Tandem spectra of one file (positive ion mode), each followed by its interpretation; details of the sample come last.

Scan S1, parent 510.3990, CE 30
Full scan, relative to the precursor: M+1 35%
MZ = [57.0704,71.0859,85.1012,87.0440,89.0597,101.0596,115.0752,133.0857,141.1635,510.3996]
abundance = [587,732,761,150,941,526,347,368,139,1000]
ion = ["C4H9+","C5H11+","C6H13+","C4H7O2+","C4H9O2+","C5H9O2+","C6H11O2+","","C10H21+","C26H56NO8+ (precursor)"]
Interpretation: Tentative composition C26H56NO8+. The call may need more than this one scan. Retention time: 14.2 min.

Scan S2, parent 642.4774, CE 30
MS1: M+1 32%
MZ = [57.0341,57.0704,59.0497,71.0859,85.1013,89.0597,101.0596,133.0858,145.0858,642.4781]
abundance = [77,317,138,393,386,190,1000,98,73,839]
ion = ["C3H5O+","C4H9+","C3H7O+","C5H11+","C6H13+","C4H9O2+","C5H9O2+","","C7H13O3+","C32H68NO11+ (precursor)"]
Interpretation: Ion C32H68NO11+, likely [M+NH4]+ of C32H64O11; structure open. Retention time: 14.2 min.

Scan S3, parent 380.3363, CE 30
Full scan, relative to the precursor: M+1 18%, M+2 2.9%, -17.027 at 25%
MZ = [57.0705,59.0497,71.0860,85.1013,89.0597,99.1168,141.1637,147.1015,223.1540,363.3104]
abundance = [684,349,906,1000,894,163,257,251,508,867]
ion = ["C4H9+","C3H7O+","C5H11+","C6H13+","","C7H15+","C10H21+","C7H15O3+","C10H23O5+","C20H43O5+ (loss of NH3)"]
Interpretation: Tentatively 2-[2-[2-[2-(5-methylundecoxy)ethoxy]ethoxy]ethoxy]ethanol, CCCCCCC(C)CCCCOCCOCCOCCOCCO or a related isomer (C20H42O5, [M+NH4]+). Class: Organooxygen compounds. Retention time: 14.2 min.

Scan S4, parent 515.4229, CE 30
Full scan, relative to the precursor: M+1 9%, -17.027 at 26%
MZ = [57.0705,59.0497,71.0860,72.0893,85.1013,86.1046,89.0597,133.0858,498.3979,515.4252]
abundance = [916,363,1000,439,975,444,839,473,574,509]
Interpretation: Precursor loses NH3 to 498.3979. Small ions: 89.0597 C4H9O2+, 85.1013 C6H13+, 71.0860 C5H11+, 59.0497 C3H7O+, 57.0705 C4H9+. Possible markers: 89.0597 (polyethylene glycol unit). Retention time: 14.2 min.

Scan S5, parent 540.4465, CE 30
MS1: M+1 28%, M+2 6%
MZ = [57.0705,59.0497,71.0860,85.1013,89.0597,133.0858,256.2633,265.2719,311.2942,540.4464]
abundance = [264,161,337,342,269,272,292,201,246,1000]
ion = ["C4H9+","C3H7O+","C5H11+","C6H13+","","","C16H34NO+","","","C28H62NO8+ (precursor)"]
Interpretation: Tentative composition C28H62NO8+. Retention time: 14.2 min.

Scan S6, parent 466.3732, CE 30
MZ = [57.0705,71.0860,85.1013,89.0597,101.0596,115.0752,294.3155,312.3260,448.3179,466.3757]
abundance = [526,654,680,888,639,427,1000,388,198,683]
ion = ["C4H9+","C5H11+","C6H13+","","C5H9O2+","C6H11O2+","","C20H42NO+","","C24H52NO7+ (precursor)"]
Interpretation: Tentative composition C24H52NO7+. The call may need more than this one scan. The spectrum may be mixed. Retention time: 14.3 min.

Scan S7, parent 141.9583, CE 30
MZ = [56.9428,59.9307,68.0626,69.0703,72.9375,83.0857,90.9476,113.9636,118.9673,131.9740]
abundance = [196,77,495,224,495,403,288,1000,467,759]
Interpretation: Reads as inorganic or metal-containing ion. The spectrum may be mixed. Retention time: 14.3 min.

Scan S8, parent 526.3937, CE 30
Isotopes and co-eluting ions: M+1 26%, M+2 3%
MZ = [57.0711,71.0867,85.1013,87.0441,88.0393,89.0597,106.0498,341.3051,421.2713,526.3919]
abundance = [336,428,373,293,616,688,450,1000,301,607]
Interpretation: Ion formula C26H56NO9+; adduct and structure open. This scan alone may not settle the call. Retention time: 14.3 min.

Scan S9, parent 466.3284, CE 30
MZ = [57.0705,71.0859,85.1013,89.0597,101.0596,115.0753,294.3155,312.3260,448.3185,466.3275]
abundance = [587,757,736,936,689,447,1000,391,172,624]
ion = ["C4H9+","C5H11+","C6H13+","","C5H9O2+","C6H11O2+","C20H40N+","C20H42NO+","C23H47NO5P+ (loss of H2O)","C23H49NO6P+ (precursor)"]
Interpretation: Ion C23H49NO6P+, likely [M+H]+ of C23H48NO6P; structure open. Class: Glycerophospholipids. This scan alone may not settle the call. The spectrum may be mixed. Retention time: 14.3 min.

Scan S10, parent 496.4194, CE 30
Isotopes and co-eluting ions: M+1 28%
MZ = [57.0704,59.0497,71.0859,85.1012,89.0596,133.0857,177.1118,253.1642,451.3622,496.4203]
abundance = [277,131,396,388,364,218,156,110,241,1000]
ion = ["C4H9+","C3H7O+","C5H11+","C6H13+","","","","C11H25O6+","C24H51O7+ (loss of C2H7N)","C26H58NO7+ (precursor)"]
Interpretation: Ion C26H58NO7+, likely [M+NH4]+ of C26H54O7; structure open. Retention time: 14.3 min.
Structure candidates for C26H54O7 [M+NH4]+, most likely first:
- 0.06 3,6,9,12,15,18-Hexaoxadotriacontan-1-ol, CCCCCCCCCCCCCCOCCOCCOCCOCCOCCOCCO
- 0.04 CCCCCCCCCCCCCOCCOCCOCCOCCOCCOCCOC
- 0.90 not listed

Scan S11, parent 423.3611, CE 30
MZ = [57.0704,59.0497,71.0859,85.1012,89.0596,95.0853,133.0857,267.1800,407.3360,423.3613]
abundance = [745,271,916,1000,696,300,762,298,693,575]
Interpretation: Small ions: 95.0853 C7H11+, 89.0596 C4H9O2+, 85.1012 C6H13+, 71.0859 C5H11+, 59.0497 C3H7O+, 57.0704 C4H9+. Possible markers: 89.0596 (polyethylene glycol unit). Retention time: 14.3 min.

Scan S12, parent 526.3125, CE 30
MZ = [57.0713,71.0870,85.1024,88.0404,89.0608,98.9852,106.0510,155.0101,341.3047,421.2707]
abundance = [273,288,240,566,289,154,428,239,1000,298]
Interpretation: Ion formula C24H49NO9P+; adduct and structure open. This scan alone may not settle the call. The spectrum may be mixed. Retention time: 14.3 min.

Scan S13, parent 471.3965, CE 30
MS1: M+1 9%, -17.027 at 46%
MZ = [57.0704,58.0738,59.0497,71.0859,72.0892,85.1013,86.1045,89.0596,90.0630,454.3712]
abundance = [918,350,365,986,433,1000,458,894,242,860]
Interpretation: Precursor loses NH3 to 454.3712. Small ions: 89.0596 C4H9O2+, 85.1013 C6H13+, 71.0859 C5H11+, 59.0497 C3H7O+, 57.0704 C4H9+. Possible markers: 89.0596 (polyethylene glycol unit). Retention time: 14.3 min.

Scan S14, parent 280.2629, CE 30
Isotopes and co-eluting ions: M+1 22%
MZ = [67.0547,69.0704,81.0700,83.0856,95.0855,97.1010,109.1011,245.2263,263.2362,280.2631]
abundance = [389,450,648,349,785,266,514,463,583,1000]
ion = ["C5H7+","C5H9+","C6H9+","C6H11+","C7H11+","C7H13+","C8H13+","C18H29+ (loss of H2O + NH3)","C18H31O+ (loss of NH3)","C18H34NO+ (precursor)"]
Interpretation: Tentatively the lipid FA 18:2 amide (C18H33NO, [M+H]+). Retention time: 14.3 min.

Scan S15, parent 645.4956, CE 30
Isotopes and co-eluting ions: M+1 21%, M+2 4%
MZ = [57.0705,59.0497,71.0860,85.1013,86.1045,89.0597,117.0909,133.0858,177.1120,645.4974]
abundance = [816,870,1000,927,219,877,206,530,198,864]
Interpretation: Ion C32H70NO11+, likely [M+NH4]+ of C32H66O11; structure open. Class: Organooxygen compounds. What was isolated is the M+1 isotope of that ion. Retention time: 14.3 min.

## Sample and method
Mass spectrometer: Thermo Scientific Q Exactive Plus
Accession: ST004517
